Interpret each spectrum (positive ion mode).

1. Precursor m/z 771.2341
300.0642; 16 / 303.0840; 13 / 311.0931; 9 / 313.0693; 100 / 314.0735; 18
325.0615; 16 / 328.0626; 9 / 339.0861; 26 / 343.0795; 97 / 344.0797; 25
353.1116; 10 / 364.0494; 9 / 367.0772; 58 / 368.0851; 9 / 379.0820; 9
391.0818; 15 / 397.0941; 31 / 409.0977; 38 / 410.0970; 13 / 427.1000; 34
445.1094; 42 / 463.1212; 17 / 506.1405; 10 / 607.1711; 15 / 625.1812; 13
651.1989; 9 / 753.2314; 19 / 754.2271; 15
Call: Tentatively 7-O-[alpha-rhamnosyl-(1->2)-glucosyl]isoscoparin, COc1cc(-c2cc(=O)c3c(O)c(C4OC(CO)C(O)C(O)C4O)c(OC4OC(CO)C(O)C(O)C4OC4OC(C)C(O)C(O)C4O)cc3o2)ccc1O or a related isomer (C34H42O20, [M+H]+). Class: Flavonoids. It comes off at 2.2 min.
Peaks:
303.0840 = C16H15O6+
313.0693 = C17H13O6+
339.0861 = C19H15O6+
343.0795 = C18H15O7+
391.0818 = C22H15O7+
427.1000 = C22H19O9+
445.1094 = C22H21O10+
463.1212 = C22H23O11+
607.1711 = C21H35O20+

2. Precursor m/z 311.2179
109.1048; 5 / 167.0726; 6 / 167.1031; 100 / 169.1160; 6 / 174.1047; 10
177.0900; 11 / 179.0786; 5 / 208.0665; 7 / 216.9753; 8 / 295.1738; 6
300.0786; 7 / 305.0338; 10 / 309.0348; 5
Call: Ion formula probably C16H32NaO4+. A better scan would help confirm this. It comes off at 2.2 min.
Peaks:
167.1031 = C8H16NaO2+

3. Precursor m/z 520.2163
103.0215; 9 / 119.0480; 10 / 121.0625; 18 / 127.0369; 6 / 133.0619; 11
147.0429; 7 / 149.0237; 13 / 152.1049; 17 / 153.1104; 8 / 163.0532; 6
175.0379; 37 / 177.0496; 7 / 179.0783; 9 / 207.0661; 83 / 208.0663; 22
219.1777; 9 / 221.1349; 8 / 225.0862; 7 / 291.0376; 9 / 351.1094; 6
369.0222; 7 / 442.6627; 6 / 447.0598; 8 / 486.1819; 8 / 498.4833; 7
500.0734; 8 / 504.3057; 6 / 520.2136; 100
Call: C26H34NO10+; most likely C26H33NO10 as [M+H]+. No structure assigned. Class: Cinnamic acids and derivatives. A better scan would help confirm this. It comes off at 2.2 min.
Ranked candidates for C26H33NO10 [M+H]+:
0.19 CNCCc1ccc(OC2OC(COC(=O)C=Cc3cc(OC)c(O)c(OC)c3)C(O)C(O)C2O)cc1 (in silico)
0.81 other
Peaks:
119.0480 = C8H7O+
147.0429 = C9H7O2+
149.0237 = C8H5O3+
152.1049 = C9H14NO+
163.0532 = C13H7+
175.0379 = C10H7O3+
207.0661 = C11H11O4+
351.1094 = C17H19O8+
520.2136 = C26H34NO10+ precursor

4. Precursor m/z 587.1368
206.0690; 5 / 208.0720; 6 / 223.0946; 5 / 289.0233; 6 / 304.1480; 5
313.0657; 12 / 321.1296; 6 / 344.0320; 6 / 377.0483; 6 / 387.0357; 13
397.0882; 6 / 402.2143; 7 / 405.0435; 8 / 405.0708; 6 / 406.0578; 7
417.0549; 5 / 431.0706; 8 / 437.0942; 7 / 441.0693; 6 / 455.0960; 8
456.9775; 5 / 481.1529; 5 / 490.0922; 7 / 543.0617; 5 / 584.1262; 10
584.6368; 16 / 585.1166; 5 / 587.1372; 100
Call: Ion formula probably C26H28NaO14+. A better scan would help confirm this. It comes off at 2.3 min.
Peaks:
387.0357 = C18H11O10+
417.0549 = C23H13O8+
431.0706 = C24H15O8+
587.1372 = C26H28NaO14+ precursor

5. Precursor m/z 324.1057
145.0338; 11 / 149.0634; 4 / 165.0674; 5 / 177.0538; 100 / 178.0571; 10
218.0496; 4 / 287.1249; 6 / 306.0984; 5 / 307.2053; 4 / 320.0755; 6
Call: The ion is C15H18NO7+. A better scan would help confirm this. It comes off at 1.9 min.
Peaks:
177.0538 = C10H9O3+
306.0984 = C15H16NO6+ (H2O lost)

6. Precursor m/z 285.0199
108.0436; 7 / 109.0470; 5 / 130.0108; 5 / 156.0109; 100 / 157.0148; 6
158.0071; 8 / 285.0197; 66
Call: [M+H]+ of C10H9ClN4O2S; best candidate, uncertain: Sulfachloropyridazine, Nc1ccc(S(=O)(=O)Nc2ccc(Cl)nn2)cc1. Class: Benzene and substituted derivatives. A better scan would help confirm this. It comes off at 2.2 min.
Ranked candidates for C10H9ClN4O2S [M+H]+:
0.54 Sulfachloropyridazine, Nc1ccc(S(=O)(=O)Nc2ccc(Cl)nn2)cc1
0.31 Sulfaclozine, Nc1ccc(S(=O)(=O)Nc2cncc(Cl)n2)cc1
0.03 sulfachlorpyrazine, Nc1ccc(S(=O)(=O)Nc2cnc(Cl)cn2)cc1
0.12 other
Peaks:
108.0436 = C6H6NO+
156.0109 = C6H6NO2S+
285.0197 = C10H10ClN4O2S+ precursor

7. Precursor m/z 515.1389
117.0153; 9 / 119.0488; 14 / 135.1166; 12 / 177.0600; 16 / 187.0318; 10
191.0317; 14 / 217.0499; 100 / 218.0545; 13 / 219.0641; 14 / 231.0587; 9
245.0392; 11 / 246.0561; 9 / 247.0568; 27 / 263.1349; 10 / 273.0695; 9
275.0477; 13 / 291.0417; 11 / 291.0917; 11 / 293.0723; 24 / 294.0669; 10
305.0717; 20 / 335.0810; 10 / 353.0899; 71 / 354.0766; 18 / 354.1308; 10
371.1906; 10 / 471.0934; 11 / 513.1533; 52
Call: The ion is C22H27O14+. A better scan would help confirm this. It comes off at 1.9 min.
Peaks:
119.0488 = C8H7O+
135.1166 = C10H15+
191.0317 = C10H7O4+
217.0499 = C12H9O4+
219.0641 = C12H11O4+
247.0568 = C13H11O5+
291.0917 = C8H19O11+
293.0723 = C7H17O12+
305.0717 = C8H17O12+
335.0810 = C9H19O13+

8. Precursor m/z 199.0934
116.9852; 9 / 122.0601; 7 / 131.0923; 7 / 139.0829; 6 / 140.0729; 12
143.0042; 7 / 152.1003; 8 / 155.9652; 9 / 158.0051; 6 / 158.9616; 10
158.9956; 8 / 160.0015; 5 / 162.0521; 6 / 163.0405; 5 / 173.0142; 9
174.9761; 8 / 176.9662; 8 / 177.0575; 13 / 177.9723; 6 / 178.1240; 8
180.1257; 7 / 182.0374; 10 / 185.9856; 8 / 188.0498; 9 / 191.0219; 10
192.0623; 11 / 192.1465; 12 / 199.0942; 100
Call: Ion formula probably C8H16NaO4+. This ion alone may not settle the call. It comes off at 2.1 min.

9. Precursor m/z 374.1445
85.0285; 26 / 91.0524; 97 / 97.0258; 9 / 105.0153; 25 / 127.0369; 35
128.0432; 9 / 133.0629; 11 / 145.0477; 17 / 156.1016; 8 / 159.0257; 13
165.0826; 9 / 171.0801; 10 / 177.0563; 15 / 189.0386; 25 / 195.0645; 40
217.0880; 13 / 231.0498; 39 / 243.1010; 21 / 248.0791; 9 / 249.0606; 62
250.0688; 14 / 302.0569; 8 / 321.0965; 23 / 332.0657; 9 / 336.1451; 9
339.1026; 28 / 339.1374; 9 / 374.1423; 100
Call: Ion formula probably C16H24NO9+. It comes off at 2.2 min.
Ranked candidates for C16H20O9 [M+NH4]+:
0.20 O=C(O)CC(=O)OCC1OC(OCc2ccccc2)C(O)C(O)C1O
0.80 other
Peaks:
85.0285 = C4H5O2+
91.0524 = C7H7+
133.0629 = C9H9O+
145.0477 = C6H9O4+
156.1016 = C8H14NO2+
171.0801 = C12H11O+
189.0386 = C7H9O6+
195.0645 = C10H11O4+
231.0498 = C9H11O7+
243.1010 = C15H15O3+
249.0606 = C9H13O8+
321.0965 = C16H17O7+ (2 H2O + NH3 lost)
374.1423 = C16H24NO9+ precursor

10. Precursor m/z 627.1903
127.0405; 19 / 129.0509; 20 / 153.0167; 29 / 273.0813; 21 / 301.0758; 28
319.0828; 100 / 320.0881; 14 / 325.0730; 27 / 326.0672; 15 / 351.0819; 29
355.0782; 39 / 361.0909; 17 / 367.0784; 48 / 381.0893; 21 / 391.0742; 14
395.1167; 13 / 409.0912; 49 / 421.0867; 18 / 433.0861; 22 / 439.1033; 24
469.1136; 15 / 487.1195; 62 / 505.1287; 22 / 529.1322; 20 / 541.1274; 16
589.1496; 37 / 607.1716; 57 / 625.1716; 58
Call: C28H35O16+; most likely C28H34O16 as [M+H]+. No structure assigned. It comes off at 1.9 min.

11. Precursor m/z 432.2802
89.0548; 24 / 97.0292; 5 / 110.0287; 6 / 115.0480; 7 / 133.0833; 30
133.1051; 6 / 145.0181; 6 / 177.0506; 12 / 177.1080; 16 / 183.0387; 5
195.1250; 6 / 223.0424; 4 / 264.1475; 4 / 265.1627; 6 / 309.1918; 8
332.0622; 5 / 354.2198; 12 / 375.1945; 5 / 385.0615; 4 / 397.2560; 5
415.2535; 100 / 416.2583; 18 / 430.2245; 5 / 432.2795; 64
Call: Ion formula probably C18H42NO10+. A better scan would help confirm this. It comes off at 2.0 min.

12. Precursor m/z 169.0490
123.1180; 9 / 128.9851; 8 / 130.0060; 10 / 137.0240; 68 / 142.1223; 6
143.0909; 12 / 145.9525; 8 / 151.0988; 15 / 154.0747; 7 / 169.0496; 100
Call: Ion formula probably C8H9O4+. Possibly formed in the source. It comes off at 2.3 min.
Peaks:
137.0240 = C7H5O3+ (CH4O lost)
169.0496 = C8H9O4+ precursor

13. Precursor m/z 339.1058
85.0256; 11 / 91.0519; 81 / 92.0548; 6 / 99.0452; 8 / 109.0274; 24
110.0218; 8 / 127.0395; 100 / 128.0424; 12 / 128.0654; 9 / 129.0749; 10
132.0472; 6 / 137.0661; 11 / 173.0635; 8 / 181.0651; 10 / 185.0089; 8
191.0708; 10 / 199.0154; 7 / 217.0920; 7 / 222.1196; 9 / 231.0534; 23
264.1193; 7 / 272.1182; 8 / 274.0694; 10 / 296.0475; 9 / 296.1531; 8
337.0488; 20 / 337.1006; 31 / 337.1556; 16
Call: Ion formula probably C16H19O8+. A better scan would help confirm this. Some main peaks are unassigned, so the spectrum may be mixed. It comes off at 2.1 min.

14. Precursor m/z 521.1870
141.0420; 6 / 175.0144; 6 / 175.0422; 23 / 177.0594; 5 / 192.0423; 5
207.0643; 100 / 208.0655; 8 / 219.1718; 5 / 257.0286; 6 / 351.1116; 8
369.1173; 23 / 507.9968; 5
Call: Ion formula probably C22H33O14+. A better scan would help confirm this. It comes off at 1.8 min.
Peaks:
207.0643 = C11H11O4+
219.1718 = C15H23O+
257.0286 = C10H9O8+
351.1116 = C10H23O13+
369.1173 = C17H21O9+

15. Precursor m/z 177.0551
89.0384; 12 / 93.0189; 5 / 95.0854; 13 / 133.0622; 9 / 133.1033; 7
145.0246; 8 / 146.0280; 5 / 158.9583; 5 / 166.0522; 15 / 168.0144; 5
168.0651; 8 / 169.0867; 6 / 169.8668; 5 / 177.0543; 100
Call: C10H9O3+; most likely C10H8O3 as [M+H]+. No structure assigned. It comes off at 2.1 min.

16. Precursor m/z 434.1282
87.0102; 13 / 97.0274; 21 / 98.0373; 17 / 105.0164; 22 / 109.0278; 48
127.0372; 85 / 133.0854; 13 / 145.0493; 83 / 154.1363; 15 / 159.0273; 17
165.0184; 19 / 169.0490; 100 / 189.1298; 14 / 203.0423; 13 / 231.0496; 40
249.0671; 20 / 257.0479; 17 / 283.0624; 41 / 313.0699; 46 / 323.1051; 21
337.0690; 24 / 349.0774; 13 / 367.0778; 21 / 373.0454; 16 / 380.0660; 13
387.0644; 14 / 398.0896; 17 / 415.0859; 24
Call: C17H24NO12+; most likely C17H20O12 as [M+NH4]+. No structure assigned. It comes off at 2.3 min.
Peaks:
97.0274 = C5H5O2+
105.0164 = C3H5O4+
109.0278 = C6H5O2+
127.0372 = C6H7O3+
133.0854 = C6H13O3+
145.0493 = C6H9O4+
159.0273 = C6H7O5+
165.0184 = C8H5O4+
169.0490 = C8H9O4+
231.0496 = C9H11O7+
257.0479 = C7H13O10+
283.0624 = C9H15O10+
349.0774 = C13H17O11+ (C4H7NO lost)

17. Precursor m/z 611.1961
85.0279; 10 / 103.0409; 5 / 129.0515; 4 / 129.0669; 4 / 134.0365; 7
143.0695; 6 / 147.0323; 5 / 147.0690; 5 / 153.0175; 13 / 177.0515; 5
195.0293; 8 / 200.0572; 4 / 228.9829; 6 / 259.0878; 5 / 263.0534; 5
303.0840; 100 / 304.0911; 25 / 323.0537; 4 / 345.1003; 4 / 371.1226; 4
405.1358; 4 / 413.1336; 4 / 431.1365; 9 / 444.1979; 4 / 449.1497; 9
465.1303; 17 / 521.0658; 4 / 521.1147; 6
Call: Tentatively Hesperidin, COc1ccc(C2CC(=O)c3c(O)cc(OC4OC(COC5OC(C)C(O)C(O)C5O)C(O)C(O)C4O)cc3O2)cc1O or a related isomer (C28H34O15, [M+H]+). Class: Flavonoids. It comes off at 2.2 min.
Peaks:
85.0279 = C4H5O2+
143.0695 = C7H11O3+
153.0175 = C7H5O4+
195.0293 = C9H7O5+
228.9829 = C4H5O11+
263.0534 = C13H11O6+
303.0840 = C16H15O6+
323.0537 = C18H11O6+
345.1003 = C11H21O12+
405.1358 = C17H25O11+
413.1336 = C26H21O5+
431.1365 = C15H27O14+

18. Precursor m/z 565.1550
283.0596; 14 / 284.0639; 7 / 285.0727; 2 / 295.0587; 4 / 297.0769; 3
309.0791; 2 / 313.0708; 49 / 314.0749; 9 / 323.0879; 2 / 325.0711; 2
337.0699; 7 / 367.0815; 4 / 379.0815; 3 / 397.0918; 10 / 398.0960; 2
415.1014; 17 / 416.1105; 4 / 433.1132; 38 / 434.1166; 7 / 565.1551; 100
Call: Tentatively O=c1cc(-c2ccc(O)cc2)oc2c(C3OC(CO)C(O)C(O)C3OC3OC(CO)C(O)C3O)c(O)cc(O)c12 or a related isomer (C26H28O14, [M+H]+). Class: Flavonoids. It comes off at 2.3 min.
Ranked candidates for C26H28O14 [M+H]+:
0.10 Isovitexin 2''-O-arabinoside, O=c1cc(-c2ccc(O)cc2)oc2cc(O)c(C3OC(CO)C(O)C(O)C3OC3OCC(O)C(O)C3O)c(O)c12
0.06 O=c1cc(-c2ccc(O)cc2)oc2c(C3OC(CO)C(O)C(O)C3OC3OCC(O)C(O)C3O)c(O)cc(O)c12
0.04 O=c1cc(-c2ccc(O)cc2)oc2c(C3OC(CO)C(O)C(O)C3OC3OC(CO)C(O)C3O)c(O)cc(O)c12
0.80 other
Peaks:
283.0596 = C16H11O5+
285.0727 = C16H13O5+
295.0587 = C17H11O5+
297.0769 = C17H13O5+
309.0791 = C11H17O10+
313.0708 = C17H13O6+
323.0879 = C19H15O5+
325.0711 = C18H13O6+
337.0699 = C19H13O6+
367.0815 = C20H15O7+
397.0918 = C21H17O8+
415.1014 = C21H19O9+
433.1132 = C21H21O10+
565.1551 = C26H29O14+ precursor

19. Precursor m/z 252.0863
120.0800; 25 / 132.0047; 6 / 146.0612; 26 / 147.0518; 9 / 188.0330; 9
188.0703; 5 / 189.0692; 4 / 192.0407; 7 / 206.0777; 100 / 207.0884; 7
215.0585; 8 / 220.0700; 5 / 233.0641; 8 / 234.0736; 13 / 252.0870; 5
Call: The ion is C12H14NO5+. It comes off at 2.0 min.

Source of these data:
Organism or sample type: Citrus sinensis
Acquired on: maXis 4G
Study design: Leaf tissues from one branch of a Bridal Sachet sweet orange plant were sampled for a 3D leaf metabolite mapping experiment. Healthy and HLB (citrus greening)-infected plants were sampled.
Extract: ethanol (100%)
Material: leaf
Dataset: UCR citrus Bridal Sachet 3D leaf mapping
Keywords: citrus, orange, HLB, greening, leaf
